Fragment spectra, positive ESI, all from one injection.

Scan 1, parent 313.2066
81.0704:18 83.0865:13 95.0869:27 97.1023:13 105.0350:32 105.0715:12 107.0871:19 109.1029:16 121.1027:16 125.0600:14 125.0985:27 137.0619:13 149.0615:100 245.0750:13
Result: Low-mass fragments fit 121.1027 C9H13+, 109.1029 C8H13+, 107.0871 C8H11+, 97.1023 C7H13+, 95.0869 C7H11+, 83.0865 C6H11+. Formula: undetermined. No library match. RT 5.2 min.

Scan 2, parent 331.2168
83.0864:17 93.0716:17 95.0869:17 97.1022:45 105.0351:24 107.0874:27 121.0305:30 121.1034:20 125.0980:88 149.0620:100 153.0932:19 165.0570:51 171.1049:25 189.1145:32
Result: Low-mass fragments fit 125.0980 C8H13O+, 107.0874 C8H11+, 97.1022 C7H13+, 95.0869 C7H11+, 93.0716 C7H9+, 83.0864 C6H11+. Formula: undetermined. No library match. RT 5.2 min.

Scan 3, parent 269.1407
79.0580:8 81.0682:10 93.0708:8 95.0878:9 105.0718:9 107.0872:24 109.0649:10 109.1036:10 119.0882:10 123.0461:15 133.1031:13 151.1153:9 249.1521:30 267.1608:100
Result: Ion formula probably C14H21O5+. This scan alone may not settle the call. Much of the strong signal is not assigned to this ion. RT 5.3 min.

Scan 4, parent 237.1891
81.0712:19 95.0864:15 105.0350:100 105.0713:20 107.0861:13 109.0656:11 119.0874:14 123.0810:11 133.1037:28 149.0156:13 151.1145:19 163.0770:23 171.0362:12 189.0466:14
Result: Formula: undetermined. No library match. RT 5.3 min.

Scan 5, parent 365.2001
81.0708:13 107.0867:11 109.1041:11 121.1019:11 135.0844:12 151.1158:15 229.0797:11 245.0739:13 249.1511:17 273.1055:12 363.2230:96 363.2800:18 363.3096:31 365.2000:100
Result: Low-mass fragments fit 107.0867 C8H11+, 81.0708 C6H9+. Formula: undetermined. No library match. RT 5.3 min.

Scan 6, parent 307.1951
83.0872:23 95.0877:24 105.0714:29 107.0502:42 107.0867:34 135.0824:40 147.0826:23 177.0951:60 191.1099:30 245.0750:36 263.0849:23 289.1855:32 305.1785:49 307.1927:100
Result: Precursor loses H2O to 289.1855. Low-mass fragments fit 107.0867 C8H11+, 83.0872 C6H11+. Tentative formulas, best first: C15H31O4S+, score 0.39. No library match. RT 5.3 min.

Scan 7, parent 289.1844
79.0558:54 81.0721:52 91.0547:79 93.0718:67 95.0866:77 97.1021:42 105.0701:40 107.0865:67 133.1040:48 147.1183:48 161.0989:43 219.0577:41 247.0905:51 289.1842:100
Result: Low-mass fragments fit 97.1021 C7H13+, 95.0866 C7H11+, 93.0718 C7H9+, 79.0558 C6H7+. Tentative formulas, best first: C15H29O3S+, score 0.34. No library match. RT 5.4 min.

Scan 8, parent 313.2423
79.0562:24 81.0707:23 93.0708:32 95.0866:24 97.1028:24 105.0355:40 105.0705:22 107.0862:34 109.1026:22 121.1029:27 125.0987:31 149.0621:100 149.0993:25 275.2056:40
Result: Low-mass fragments fit 121.1029 C9H13+, 109.1026 C8H13+, 107.0862 C8H11+, 97.1028 C7H13+, 95.0866 C7H11+, 93.0708 C7H9+, 81.0707 C6H9+, 79.0562 C6H7+. Formula: undetermined. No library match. RT 5.4 min.

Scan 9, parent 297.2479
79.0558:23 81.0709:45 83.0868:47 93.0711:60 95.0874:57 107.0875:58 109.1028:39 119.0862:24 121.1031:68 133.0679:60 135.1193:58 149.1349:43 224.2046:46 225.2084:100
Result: Low-mass fragments fit 107.0875 C8H11+, 95.0874 C7H11+, 93.0711 C7H9+, 83.0868 C6H11+, 81.0709 C6H9+, 79.0558 C6H7+. Formula: undetermined. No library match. RT 5.5 min.

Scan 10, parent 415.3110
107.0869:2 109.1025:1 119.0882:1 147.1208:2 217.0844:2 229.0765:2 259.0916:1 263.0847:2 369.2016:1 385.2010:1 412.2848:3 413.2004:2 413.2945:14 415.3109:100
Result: Low-mass fragments fit 109.1025 C8H13+, 107.0869 C8H11+. Tentative formulas, best first: C23H43O6+, score 0.15. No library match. RT 5.5 min.

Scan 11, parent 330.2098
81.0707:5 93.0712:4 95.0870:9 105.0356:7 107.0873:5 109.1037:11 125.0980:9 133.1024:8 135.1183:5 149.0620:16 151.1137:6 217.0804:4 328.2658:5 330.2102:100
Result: The ion is C20H28NO3+. This scan alone may not settle the call. RT 5.6 min.

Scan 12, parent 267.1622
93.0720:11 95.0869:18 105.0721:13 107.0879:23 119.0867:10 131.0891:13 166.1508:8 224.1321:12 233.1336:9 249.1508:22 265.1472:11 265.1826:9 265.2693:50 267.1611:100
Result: Ion formula probably C15H23O4+. This scan alone may not settle the call. RT 5.6 min.

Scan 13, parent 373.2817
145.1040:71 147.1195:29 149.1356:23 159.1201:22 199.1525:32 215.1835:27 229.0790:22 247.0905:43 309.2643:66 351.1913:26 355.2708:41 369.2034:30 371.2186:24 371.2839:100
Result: Precursor loses H2O to 355.2708, CH2O2 + H2O to 309.2643. Formula: undetermined. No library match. RT 5.6 min.

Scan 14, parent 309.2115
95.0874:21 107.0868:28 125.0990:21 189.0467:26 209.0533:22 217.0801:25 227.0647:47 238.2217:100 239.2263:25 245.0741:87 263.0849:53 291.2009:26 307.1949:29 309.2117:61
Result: Precursor loses H2O to 291.2009. Low-mass fragments fit 107.0868 C8H11+, 95.0874 C7H11+. Formula: undetermined. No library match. RT 5.7 min.

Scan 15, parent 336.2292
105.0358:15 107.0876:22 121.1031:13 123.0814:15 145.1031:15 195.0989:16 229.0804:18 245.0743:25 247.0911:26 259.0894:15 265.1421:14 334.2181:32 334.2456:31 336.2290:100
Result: Low-mass fragments fit 121.1031 C9H13+, 107.0876 C8H11+. Formula: undetermined. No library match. RT 5.7 min.

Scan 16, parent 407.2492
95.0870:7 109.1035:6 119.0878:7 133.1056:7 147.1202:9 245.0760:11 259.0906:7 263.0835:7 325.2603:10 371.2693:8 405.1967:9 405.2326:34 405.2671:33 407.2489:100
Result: Precursor loses HCl to 371.2693. Low-mass fragments fit 95.0870 C7H11+. Formula: undetermined. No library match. RT 5.7 min.

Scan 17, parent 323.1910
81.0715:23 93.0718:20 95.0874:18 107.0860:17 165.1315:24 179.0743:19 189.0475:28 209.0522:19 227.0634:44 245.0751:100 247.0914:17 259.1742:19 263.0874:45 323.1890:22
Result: Precursor loses CH2O2 + H2O to 259.1742. Low-mass fragments fit 95.0874 C7H11+, 93.0718 C7H9+, 81.0715 C6H9+. Formula: undetermined. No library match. RT 5.8 min.

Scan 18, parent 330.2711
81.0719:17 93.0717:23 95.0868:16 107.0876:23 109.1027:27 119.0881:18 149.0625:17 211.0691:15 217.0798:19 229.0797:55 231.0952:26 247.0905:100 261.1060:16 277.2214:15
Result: Low-mass fragments fit 109.1027 C8H13+, 107.0876 C8H11+, 95.0868 C7H11+, 93.0717 C7H9+, 81.0719 C6H9+. Formula: undetermined. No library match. RT 5.8 min.

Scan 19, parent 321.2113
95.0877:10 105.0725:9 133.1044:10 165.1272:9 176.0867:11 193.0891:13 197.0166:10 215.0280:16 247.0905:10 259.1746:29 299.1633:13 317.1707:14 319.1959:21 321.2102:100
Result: Formula: undetermined. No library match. RT 5.9 min.

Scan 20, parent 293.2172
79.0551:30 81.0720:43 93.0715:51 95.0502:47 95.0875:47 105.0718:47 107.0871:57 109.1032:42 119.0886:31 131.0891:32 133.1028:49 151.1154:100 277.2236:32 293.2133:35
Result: Low-mass fragments fit 93.0715 C7H9+, 79.0551 C6H7+. Formula: undetermined. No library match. RT 5.9 min.

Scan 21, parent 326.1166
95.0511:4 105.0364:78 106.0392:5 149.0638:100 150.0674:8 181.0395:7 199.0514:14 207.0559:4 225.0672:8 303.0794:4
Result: Tentative formulas, best first: C14H20N3O4S+, score 0.21. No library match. RT 6.0 min.

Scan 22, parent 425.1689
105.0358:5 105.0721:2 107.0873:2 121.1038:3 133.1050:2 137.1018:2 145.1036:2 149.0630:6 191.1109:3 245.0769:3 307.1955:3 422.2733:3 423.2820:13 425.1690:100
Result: Low-mass fragments fit 107.0873 C8H11+. Formula: undetermined. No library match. RT 6.0 min.

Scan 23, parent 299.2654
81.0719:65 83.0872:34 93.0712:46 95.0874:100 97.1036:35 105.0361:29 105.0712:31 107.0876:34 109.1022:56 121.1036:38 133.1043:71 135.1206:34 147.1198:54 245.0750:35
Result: Low-mass fragments fit 95.0874 C7H11+, 93.0712 C7H9+, 83.0872 C6H11+, 81.0719 C6H9+. Formula: undetermined. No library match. RT 6.1 min.

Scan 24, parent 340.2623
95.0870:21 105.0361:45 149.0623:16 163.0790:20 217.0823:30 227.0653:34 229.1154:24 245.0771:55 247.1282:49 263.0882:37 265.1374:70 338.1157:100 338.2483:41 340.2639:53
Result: Low-mass fragments fit 95.0870 C7H11+. Formula: undetermined. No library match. RT 6.1 min.

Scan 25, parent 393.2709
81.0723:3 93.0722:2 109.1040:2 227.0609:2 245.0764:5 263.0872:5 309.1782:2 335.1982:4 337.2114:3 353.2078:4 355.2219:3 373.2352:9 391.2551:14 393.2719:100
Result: Precursor loses C4H8 to 337.2114. Formula: undetermined. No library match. RT 6.1 min.

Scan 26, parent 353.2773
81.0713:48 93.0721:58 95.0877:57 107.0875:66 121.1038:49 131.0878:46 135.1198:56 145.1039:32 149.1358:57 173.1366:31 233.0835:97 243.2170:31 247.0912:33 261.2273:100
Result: Low-mass fragments fit 107.0875 C8H11+, 81.0713 C6H9+. Formula: undetermined. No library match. RT 6.1 min.

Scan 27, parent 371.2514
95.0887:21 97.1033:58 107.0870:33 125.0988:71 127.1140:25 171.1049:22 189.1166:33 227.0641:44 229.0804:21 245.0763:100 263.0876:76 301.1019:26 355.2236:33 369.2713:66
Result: Low-mass fragments fit 107.0870 C8H11+. Formula: undetermined. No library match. RT 6.2 min.

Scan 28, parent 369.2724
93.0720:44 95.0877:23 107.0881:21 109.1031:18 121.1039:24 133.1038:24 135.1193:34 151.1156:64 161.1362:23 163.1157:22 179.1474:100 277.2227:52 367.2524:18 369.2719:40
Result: Low-mass fragments fit 109.1031 C8H13+. Formula: undetermined. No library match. RT 6.3 min.

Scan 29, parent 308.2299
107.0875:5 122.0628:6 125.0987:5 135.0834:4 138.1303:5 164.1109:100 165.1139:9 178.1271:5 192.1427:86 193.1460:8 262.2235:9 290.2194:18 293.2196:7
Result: Precursor loses H2O to 290.2194. Low-mass fragments fit 107.0875 C8H11+. Formula: undetermined. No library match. RT 6.3 min.

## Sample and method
Organism: Homo sapiens
Instrument: impact
Study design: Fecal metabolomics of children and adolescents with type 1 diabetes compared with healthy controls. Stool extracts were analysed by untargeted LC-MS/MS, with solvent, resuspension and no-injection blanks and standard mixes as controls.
Material: feces
Method: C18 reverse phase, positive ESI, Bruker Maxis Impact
Extract: methanol-water (1:1)
Clinical group: healthy
Study: SEED Grants - - Fecal
